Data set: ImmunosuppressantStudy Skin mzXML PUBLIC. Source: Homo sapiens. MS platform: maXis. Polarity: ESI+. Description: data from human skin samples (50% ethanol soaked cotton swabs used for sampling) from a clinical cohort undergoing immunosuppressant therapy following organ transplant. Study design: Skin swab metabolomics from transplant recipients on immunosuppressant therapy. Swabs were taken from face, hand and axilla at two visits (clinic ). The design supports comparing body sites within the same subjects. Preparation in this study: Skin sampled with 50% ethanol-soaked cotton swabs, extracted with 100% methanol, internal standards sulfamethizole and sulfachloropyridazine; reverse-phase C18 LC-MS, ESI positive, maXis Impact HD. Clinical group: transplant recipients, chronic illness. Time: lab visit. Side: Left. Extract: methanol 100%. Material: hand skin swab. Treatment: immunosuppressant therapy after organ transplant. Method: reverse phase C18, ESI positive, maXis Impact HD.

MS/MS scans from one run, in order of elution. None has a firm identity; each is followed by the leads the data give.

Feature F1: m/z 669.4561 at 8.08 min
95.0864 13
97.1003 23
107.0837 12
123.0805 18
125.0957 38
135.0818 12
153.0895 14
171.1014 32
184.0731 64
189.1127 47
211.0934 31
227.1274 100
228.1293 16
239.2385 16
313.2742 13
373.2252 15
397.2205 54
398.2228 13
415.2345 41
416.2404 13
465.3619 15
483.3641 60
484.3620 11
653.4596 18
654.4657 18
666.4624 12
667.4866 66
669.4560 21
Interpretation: Low-mass fragments fit 97.1003 C7H13+, 95.0864 C7H11+.

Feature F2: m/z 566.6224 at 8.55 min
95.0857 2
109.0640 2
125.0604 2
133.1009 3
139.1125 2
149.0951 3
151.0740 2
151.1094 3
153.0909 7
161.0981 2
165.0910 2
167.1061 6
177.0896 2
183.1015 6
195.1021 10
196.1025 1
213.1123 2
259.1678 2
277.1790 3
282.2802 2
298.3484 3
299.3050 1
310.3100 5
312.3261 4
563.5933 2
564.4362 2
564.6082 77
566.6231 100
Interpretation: Ranked ion formulas (unconfirmed): C38H80NO+ 0.50. If right, neutral C38H79NO, [M+H]+. Assuming C38H80NO+: peaks explained: 312.3261 C20H42NO+, 298.3484 C20H44N+.

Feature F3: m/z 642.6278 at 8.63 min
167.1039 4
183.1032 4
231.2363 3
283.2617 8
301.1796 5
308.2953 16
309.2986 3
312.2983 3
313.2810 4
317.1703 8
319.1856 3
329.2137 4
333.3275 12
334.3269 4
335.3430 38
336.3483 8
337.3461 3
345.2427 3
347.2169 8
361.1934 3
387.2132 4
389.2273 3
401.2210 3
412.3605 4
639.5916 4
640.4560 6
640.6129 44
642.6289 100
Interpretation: Ion formula probably C42H80N3O+.

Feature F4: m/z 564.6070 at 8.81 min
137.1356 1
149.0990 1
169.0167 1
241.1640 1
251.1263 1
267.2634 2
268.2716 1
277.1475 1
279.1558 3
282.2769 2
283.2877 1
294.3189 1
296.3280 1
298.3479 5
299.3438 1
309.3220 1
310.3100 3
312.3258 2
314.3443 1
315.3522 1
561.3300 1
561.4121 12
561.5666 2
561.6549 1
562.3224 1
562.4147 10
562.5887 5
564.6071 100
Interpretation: Ion formula probably C38H78NO+.

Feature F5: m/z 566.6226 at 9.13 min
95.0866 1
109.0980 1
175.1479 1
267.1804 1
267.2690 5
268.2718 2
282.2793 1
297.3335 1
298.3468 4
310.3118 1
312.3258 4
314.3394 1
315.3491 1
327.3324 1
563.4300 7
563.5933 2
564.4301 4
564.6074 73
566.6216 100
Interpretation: Ion C38H80NO+, likely [M]+ of C38H80NO; structure open.

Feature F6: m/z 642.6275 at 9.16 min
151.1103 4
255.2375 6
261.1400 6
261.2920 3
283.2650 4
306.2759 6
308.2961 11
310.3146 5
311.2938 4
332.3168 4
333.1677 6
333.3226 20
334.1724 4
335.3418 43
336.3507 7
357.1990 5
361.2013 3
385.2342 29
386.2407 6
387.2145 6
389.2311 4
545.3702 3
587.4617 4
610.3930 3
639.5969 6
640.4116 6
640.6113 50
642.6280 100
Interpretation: Ion formula probably C42H80N3O+.

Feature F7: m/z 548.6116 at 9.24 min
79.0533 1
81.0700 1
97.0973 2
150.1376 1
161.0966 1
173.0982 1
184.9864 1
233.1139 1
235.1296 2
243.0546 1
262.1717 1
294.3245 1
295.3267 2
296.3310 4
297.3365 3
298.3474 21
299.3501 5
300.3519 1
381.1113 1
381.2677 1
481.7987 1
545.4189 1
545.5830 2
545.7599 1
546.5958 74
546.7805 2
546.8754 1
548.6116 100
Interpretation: Ranked ion formulas (unconfirmed): C38H78N+ 0.63. Assuming C38H78N+: fragments: 298.3474 C20H44N+, 296.3310 C20H42N+.

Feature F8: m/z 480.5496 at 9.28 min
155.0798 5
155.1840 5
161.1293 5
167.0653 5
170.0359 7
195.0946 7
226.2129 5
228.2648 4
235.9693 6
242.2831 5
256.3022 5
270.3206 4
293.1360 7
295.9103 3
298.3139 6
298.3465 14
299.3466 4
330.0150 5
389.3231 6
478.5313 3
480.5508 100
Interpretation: Ion formula probably C33H70N+.

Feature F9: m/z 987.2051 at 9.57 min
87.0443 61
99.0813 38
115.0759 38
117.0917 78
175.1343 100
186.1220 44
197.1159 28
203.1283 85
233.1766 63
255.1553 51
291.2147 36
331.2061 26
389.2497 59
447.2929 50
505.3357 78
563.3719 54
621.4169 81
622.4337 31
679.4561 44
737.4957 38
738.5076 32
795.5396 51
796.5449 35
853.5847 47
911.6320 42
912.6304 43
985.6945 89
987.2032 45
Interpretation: Low-mass fragments fit 117.0917 C6H13O2+, 115.0759 C6H11O2+, 99.0813 C6H11O+, 87.0443 C4H7O2+.

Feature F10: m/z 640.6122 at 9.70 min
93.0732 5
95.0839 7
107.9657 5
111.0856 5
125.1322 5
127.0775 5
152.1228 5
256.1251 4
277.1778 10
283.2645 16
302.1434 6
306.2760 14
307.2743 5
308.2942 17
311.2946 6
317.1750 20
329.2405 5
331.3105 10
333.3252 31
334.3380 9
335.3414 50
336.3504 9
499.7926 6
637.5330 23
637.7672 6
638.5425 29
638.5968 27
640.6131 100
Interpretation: Low-mass fragments fit 125.1322 C9H17+.

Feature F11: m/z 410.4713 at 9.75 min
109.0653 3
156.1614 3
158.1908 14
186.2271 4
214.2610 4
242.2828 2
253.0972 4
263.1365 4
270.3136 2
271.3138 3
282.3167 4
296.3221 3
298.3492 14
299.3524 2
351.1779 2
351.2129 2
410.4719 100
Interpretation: The ion is C28H60N+.

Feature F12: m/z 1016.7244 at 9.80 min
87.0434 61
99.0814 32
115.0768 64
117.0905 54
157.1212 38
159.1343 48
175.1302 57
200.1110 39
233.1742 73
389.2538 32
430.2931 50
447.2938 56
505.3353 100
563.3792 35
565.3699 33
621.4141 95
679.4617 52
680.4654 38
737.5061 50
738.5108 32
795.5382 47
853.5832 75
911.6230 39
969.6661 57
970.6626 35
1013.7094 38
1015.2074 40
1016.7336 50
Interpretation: Low-mass fragments fit 99.0814 C6H11O+, 87.0434 C4H7O2+.

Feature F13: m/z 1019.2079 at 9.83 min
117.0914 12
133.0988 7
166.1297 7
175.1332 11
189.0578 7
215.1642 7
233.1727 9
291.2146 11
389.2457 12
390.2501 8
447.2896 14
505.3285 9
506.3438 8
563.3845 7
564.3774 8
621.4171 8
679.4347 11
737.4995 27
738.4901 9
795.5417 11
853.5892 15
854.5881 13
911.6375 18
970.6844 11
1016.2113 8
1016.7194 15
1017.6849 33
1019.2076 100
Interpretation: Low-mass fragments fit 117.0914 C6H13O2+.

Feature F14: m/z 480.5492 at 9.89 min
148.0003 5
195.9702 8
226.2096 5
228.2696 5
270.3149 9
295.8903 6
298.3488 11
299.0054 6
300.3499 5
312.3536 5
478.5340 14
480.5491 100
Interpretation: The ion is C33H70N+.
